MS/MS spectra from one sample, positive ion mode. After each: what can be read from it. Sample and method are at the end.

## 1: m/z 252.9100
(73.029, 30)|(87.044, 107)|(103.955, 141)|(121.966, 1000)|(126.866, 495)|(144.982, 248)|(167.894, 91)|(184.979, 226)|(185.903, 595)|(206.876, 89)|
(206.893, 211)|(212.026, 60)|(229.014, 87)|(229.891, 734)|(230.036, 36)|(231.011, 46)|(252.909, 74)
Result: Likely inorganic or metal-containing ion. Retention 451 s.

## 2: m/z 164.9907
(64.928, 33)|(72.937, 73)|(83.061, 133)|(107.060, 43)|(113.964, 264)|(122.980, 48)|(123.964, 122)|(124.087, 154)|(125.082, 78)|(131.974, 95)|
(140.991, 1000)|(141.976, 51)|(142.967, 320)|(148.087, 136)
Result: Best ion formula, uncertain: C4H2N2NaO4+. Retention 462 s.

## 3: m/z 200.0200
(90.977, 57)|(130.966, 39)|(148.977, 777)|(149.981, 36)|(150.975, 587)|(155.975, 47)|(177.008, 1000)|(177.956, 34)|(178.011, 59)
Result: Reads as calcium adduct ion (CaC4H11NO4Na+). Retention 462 s.

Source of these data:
MS platform: Q Exactive
Study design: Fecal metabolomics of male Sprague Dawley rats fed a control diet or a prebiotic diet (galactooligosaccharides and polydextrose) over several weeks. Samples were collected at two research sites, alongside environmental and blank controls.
Sample metadata: run type: blank
Dataset: ONR RatStudy
MassIVE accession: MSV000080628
